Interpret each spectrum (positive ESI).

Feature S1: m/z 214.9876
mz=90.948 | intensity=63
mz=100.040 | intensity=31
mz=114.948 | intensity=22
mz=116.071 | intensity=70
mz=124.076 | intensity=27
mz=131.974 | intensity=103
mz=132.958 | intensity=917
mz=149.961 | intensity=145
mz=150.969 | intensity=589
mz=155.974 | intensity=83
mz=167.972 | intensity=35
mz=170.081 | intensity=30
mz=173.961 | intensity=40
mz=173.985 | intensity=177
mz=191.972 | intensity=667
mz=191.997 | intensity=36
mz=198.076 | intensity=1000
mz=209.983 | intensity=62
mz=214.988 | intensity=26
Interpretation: Likely inorganic or metal-containing ion. Confidence 0.80. RT 120 s.

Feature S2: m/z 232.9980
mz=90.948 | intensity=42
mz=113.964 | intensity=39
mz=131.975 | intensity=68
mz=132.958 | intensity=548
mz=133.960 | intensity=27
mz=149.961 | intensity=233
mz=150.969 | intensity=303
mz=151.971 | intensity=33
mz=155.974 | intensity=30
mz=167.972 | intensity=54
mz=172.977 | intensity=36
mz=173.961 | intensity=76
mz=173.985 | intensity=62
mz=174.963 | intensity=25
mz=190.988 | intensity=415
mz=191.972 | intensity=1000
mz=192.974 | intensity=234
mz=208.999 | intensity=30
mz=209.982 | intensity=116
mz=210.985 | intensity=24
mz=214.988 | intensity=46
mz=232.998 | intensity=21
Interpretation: Likely inorganic or metal-containing ion. Confidence 0.80. RT 199 s.

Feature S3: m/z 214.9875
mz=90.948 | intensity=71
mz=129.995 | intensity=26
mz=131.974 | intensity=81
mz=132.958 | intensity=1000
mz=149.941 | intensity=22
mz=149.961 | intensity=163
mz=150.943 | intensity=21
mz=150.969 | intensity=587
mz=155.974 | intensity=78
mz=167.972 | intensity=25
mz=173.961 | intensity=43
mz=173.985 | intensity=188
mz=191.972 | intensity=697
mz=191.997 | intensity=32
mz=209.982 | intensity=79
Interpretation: Likely inorganic or metal-containing ion. Confidence 0.80. RT 172 s.

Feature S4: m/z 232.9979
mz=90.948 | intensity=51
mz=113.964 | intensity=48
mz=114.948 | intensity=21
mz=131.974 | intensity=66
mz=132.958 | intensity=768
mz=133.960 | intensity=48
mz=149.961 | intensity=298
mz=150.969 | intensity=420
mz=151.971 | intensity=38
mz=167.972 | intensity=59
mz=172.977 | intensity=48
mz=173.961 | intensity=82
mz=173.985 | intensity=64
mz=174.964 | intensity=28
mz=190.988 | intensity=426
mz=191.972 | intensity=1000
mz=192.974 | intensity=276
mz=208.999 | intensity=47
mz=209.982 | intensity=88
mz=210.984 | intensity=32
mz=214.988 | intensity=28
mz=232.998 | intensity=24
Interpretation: Likely inorganic or metal-containing ion. Confidence 0.80. RT 178 s.

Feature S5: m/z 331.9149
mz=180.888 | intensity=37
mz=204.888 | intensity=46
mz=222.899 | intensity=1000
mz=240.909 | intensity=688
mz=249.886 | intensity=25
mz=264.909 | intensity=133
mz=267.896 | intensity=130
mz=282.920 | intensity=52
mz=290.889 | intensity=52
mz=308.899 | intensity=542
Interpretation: Likely inorganic or metal-containing ion. Confidence 0.80. RT 19 s.

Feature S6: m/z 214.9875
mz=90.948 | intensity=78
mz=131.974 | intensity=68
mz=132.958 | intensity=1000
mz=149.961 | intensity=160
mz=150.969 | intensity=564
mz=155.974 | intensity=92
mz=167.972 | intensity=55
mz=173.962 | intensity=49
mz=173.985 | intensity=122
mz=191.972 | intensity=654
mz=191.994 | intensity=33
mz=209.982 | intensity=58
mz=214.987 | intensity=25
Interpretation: Likely inorganic or metal-containing ion. Confidence 0.80. RT 223 s.

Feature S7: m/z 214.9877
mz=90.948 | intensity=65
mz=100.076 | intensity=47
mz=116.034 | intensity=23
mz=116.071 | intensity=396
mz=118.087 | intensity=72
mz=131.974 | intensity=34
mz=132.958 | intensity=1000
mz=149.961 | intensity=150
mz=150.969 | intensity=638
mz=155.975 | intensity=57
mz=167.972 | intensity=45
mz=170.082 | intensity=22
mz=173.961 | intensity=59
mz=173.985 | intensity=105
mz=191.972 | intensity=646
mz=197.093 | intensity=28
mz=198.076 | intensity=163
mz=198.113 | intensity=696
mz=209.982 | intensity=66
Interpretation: Likely inorganic or metal-containing ion. Confidence 0.80. RT 59 s.

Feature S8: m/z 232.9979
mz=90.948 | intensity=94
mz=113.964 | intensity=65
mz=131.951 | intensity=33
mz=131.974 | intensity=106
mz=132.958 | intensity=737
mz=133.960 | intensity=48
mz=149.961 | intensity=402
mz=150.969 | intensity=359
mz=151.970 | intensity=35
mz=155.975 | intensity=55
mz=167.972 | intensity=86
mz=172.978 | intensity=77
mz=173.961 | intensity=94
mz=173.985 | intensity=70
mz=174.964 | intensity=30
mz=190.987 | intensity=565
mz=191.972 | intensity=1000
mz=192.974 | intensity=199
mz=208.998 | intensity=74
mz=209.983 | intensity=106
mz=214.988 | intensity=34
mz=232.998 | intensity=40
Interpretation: Likely inorganic or metal-containing ion. Confidence 0.80. RT 86 s.

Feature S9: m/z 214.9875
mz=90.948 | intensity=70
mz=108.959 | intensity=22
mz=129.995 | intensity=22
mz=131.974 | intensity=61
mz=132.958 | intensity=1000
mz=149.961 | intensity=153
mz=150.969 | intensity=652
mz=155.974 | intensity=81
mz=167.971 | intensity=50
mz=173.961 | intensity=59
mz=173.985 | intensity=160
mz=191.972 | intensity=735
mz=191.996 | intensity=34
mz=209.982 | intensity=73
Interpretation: Likely inorganic or metal-containing ion. Confidence 0.80. RT 243 s.

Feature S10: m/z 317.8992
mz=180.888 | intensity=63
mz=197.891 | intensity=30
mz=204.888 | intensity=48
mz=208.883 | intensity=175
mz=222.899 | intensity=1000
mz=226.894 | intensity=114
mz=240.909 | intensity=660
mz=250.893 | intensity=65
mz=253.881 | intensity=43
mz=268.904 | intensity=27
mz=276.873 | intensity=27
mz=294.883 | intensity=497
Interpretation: Likely inorganic or metal-containing ion. Confidence 0.80. RT 18 s.

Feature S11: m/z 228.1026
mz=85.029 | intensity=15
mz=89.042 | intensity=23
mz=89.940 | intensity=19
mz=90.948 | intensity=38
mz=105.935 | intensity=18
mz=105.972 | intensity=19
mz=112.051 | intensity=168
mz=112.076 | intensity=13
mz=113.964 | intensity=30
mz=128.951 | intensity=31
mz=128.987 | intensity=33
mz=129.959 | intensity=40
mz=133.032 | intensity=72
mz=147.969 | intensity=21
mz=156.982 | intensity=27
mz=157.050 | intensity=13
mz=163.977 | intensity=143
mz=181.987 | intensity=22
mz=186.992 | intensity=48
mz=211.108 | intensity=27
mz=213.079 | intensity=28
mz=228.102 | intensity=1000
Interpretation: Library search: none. No formula scored well. RT 61 s.

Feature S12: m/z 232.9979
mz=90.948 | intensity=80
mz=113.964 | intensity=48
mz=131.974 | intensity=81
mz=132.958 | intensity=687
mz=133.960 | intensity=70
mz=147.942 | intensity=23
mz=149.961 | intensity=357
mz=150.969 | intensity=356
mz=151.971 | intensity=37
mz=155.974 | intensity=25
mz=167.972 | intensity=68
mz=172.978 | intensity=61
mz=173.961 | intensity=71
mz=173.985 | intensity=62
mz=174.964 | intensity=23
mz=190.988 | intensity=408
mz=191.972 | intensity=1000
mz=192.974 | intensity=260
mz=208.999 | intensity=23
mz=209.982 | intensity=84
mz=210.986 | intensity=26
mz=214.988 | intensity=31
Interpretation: Likely inorganic or metal-containing ion. Confidence 0.80. RT 224 s.

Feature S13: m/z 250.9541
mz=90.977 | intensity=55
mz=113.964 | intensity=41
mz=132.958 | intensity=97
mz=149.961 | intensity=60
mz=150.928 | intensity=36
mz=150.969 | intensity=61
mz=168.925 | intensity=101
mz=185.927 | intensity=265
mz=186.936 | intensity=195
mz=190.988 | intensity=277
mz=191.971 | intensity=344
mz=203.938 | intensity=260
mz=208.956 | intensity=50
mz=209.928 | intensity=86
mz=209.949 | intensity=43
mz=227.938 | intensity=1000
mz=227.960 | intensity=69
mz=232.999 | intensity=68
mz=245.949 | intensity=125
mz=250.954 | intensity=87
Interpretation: Likely inorganic or metal-containing ion. Confidence 0.80. RT 15 s.

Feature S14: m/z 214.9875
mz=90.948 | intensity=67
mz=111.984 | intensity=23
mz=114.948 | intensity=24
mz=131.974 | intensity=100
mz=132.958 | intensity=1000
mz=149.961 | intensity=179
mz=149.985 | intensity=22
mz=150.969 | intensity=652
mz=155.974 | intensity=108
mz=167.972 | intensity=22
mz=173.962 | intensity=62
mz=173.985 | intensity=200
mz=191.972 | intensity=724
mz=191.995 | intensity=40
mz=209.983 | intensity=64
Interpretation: Likely inorganic or metal-containing ion. Confidence 0.80. RT 192 s.

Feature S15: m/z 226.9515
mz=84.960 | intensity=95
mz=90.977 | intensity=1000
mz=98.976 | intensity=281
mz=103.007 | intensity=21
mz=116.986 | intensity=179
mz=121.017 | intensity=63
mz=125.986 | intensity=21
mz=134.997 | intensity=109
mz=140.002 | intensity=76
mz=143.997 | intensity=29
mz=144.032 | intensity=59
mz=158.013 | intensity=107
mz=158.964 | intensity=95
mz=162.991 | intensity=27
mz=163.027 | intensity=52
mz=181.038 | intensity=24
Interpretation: Reads as salt cluster ion (C3HO4F3Na3+). Confidence 0.95. RT 55 s.

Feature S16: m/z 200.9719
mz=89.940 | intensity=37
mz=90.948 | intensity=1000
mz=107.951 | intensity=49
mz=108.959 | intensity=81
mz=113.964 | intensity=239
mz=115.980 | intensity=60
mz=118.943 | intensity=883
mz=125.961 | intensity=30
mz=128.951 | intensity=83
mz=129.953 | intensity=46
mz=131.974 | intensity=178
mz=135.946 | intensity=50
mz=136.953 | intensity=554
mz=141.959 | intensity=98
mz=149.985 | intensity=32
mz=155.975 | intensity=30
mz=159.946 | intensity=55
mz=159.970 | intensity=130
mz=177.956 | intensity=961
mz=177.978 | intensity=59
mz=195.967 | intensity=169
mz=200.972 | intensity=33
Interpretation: Likely inorganic or metal-containing ion. Confidence 0.80. RT 18 s.

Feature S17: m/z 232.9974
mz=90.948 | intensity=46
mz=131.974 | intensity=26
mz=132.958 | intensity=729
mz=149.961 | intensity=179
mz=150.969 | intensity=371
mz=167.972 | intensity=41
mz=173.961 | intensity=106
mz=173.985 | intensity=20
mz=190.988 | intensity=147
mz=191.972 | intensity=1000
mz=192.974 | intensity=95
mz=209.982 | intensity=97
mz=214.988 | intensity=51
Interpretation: Likely inorganic or metal-containing ion. Confidence 0.80. RT 19 s.

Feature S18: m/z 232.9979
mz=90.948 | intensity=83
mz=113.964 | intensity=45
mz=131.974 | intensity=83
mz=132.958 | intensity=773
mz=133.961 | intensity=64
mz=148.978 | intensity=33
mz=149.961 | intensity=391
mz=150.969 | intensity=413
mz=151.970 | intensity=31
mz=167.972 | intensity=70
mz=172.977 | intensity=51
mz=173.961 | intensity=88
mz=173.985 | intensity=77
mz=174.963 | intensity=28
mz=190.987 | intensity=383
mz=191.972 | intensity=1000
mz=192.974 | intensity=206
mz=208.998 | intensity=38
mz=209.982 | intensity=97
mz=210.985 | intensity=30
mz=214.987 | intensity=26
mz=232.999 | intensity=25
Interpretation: Likely inorganic or metal-containing ion. Confidence 0.80. RT 116 s.

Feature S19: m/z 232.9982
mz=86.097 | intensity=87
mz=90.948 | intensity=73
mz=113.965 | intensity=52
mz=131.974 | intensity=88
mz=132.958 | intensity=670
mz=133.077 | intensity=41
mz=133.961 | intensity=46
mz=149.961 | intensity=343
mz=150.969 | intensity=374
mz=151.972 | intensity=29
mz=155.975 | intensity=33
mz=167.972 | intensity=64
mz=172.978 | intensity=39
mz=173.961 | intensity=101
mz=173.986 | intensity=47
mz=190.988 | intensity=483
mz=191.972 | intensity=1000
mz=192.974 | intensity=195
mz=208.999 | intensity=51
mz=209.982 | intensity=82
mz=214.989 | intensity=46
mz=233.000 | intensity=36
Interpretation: Likely inorganic or metal-containing ion. Confidence 0.80. RT 60 s.

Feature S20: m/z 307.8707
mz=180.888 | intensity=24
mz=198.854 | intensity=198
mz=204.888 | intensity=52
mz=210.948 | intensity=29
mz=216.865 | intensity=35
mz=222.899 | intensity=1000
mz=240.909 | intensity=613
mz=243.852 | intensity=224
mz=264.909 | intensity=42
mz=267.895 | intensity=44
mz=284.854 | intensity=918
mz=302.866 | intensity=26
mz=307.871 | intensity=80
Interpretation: Likely inorganic or metal-containing ion. Confidence 0.80. RT 20 s.

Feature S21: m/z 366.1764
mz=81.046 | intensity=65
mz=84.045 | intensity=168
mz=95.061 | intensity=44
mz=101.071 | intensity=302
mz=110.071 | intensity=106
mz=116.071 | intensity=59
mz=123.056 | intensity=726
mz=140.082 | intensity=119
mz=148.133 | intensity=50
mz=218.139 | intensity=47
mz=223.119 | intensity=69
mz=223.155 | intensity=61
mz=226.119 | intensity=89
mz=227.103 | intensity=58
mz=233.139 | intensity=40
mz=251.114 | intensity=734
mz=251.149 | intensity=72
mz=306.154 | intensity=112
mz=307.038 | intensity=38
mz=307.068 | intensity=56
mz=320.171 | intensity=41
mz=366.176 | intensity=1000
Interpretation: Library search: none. No formula scored well. RT 60 s.

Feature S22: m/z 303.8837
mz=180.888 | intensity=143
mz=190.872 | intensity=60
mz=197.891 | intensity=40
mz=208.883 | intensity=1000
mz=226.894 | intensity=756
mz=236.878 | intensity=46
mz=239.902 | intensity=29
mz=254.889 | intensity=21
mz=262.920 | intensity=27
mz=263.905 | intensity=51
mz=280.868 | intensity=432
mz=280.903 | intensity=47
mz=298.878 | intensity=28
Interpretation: Likely inorganic or metal-containing ion. Confidence 0.80. RT 9 s.

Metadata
Sample origin: Mus musculus
MS platform: Q Exactive
Method: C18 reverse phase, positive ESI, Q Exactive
Health: healthy
Extract: methanol-water (4:1)
Material: feces
Title: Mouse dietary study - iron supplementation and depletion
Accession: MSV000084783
